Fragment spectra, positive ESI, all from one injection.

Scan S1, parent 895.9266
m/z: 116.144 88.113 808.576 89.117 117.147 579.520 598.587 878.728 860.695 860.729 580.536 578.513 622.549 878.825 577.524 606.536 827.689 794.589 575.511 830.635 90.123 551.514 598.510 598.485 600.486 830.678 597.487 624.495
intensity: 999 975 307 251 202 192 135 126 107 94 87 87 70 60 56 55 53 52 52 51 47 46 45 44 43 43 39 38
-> Fragments with one fitting formula: 116.144 C7H18N+, 88.113 C5H14N+. Observed at 615 s.

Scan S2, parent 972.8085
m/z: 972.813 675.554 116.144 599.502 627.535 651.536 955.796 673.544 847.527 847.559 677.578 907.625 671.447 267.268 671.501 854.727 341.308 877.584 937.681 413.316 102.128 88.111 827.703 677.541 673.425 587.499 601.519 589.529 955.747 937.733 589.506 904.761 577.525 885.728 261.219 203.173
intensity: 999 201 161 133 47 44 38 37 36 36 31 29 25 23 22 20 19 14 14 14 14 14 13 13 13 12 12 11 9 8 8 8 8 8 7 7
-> Fragments with one fitting formula: 116.144 C7H18N+, 102.128 C6H16N+. Observed at 618 s.

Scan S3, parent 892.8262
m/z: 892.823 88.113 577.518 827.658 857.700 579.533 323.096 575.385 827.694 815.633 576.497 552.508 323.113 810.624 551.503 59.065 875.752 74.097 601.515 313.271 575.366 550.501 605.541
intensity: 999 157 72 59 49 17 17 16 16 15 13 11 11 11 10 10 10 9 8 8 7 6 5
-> Fragments with one fitting formula: 88.113 C5H14N+, 74.097 C4H12N+. Observed at 621 s.

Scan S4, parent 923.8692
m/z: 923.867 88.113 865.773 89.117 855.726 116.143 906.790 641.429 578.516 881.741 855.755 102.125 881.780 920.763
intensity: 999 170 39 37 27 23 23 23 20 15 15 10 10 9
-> Fragments with one fitting formula: 116.143 C7H18N+, 88.113 C5H14N+. Observed at 633 s.

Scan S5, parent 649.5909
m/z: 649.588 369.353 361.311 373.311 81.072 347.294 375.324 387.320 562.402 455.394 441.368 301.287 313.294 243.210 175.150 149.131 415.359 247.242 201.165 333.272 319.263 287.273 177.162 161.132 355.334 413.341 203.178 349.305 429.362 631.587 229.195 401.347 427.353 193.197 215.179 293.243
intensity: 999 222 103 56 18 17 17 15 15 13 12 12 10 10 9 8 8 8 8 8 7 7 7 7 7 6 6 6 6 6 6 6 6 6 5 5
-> A weak lead: CE 18:2, C45H76O2, [M+H]+. Observed at 640 s.
Fragment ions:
- 243.210 = C18H27+
- 347.294 = C23H39O2+
- 361.311 = C24H41O2+
- 369.353 = C27H45+
- 373.311 = C25H41O2+
- 375.324 = C25H43O2+
- 649.588 = C45H77O2+ precursor

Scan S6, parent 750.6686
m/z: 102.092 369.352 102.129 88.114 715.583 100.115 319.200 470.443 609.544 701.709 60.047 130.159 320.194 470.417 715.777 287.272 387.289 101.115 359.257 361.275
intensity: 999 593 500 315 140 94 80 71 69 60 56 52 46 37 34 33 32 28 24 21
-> Fragments with one fitting formula: 130.159 C8H20N+, 102.092 C5H12NO+. Observed at 642 s.

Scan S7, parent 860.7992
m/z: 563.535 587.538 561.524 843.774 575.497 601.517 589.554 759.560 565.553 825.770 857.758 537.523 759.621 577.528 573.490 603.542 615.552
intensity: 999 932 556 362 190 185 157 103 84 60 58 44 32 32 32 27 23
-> Tentative composition C55H106NO5+. This ion alone may not settle the call. Observed at 645 s.

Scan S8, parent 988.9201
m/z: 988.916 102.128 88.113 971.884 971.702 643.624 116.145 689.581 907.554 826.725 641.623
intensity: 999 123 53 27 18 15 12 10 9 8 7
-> Fragments with one fitting formula: 102.128 C6H16N+, 88.113 C5H14N+. Observed at 651 s.

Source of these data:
Study design: Mice fed a 5% ethanol diet for 10 days were injected with adenovirus expressing shRNA against Bmal1 or a control shRNA (Lacz) to test how Bmal1 knockdown affects liver metabolism. Liver tissue from each group was pooled. Pooled plasma, lipid standards and pooled experiment samples served as QC and standards.
This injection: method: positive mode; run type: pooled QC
Dataset: Metabolomics Workbench ST000674 - GNPS - Bmal1-ethanol based diet and liver injury
Repository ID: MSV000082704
